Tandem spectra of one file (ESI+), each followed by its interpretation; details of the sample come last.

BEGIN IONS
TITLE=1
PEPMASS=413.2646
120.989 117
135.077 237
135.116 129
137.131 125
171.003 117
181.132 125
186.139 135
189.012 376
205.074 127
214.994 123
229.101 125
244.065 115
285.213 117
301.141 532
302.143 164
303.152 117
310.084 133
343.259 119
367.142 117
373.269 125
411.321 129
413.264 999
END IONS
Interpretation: Tentative composition C24H38NaO4+. A better scan would help confirm this. Elutes at 8.7 min.

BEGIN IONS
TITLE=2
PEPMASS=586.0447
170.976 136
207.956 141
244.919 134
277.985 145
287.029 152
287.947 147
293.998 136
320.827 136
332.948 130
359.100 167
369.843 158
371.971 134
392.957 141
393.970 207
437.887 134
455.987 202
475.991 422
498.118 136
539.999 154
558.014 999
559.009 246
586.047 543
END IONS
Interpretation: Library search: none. No formula scored well. Neutral losses: C2H4 to 558.014, C2H6O to 539.999. Elutes at 2.0 min.

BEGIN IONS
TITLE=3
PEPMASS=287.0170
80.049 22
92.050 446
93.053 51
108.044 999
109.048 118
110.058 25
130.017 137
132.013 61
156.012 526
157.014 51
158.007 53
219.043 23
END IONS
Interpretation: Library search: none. Formula candidates: C10H11N2O4S2+ (88% of fragment height). Elutes at 3.2 min.

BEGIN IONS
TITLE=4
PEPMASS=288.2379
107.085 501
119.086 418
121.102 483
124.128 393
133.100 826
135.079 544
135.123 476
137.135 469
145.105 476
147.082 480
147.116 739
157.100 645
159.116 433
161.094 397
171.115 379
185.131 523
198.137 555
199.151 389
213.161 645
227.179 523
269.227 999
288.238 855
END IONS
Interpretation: Tentative composition C20H31O+. The selected precursor is its M+1 isotope peak. Elutes at 8.2 min.

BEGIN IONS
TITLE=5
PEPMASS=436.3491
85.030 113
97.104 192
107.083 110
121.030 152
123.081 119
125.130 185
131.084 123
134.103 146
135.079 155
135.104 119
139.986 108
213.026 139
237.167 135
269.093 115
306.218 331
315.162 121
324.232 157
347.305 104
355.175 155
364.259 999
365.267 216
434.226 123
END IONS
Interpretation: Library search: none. No formula scored well. By mass alone: 85.030 C4H5O2+. Elutes at 10.5 min.

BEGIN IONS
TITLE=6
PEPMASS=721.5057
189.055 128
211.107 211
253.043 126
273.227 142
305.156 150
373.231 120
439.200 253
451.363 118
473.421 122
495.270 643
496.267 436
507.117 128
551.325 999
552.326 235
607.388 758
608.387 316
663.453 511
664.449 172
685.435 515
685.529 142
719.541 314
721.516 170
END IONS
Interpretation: Tentative composition C44H70N2O4P+. Another ion of the same compound would help confirm this. Elutes at 11.0 min.
Peaks: 439.200 C26H32O4P+; 451.363 C23H52N2O4P+; 495.270 C30H40O4P+; 496.267 C29H39NO4P+; 551.325 C34H48O4P+ loss of C10H22N2; 552.326 C33H47NO4P+ loss of C11H23N; 607.388 C38H56O4P+ loss of C6H14N2; 608.387 C37H55NO4P+ loss of C7H15N; 663.453 C42H64O4P+ loss of C2H6N2; 664.449 C41H63NO4P+ loss of C3H7N; 721.516 C44H70N2O4P+ (precursor)

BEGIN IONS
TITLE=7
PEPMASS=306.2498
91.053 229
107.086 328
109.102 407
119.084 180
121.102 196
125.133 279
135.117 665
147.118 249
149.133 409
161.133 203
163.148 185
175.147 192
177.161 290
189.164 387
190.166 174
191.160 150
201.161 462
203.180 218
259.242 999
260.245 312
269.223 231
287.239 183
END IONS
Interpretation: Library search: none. No formula scored well. By mass alone: 125.133 C9H17+, 109.102 C8H13+. Elutes at 8.3 min.

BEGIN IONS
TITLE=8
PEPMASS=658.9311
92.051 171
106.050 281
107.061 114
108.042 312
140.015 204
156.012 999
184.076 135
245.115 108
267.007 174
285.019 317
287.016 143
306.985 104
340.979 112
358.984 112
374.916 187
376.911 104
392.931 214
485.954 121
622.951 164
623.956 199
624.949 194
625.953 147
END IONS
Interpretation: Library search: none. No formula scored well. Neutral losses: H2S to 624.949, HCl to 622.951. Elutes at 3.2 min.

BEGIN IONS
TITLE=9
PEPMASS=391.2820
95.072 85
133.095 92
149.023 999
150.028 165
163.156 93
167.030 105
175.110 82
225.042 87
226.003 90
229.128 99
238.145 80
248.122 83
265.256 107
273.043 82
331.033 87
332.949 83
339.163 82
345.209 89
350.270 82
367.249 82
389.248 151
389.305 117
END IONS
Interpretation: C24H39O4+; most likely C24H38O4 as [M+H]+. No structure assigned. Class: Benzene and substituted derivatives. A better scan would help confirm this. Elutes at 8.7 min.
Peaks: 149.023 C8H5O3+; 175.110 C12H15O+; 265.256 C18H33O+ loss of C6H6O3

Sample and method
MS platform: maXis
Study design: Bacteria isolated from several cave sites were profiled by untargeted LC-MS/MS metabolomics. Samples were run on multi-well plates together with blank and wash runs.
Run type: blank
Data set: Cave Bacteria Metabolic Profiling
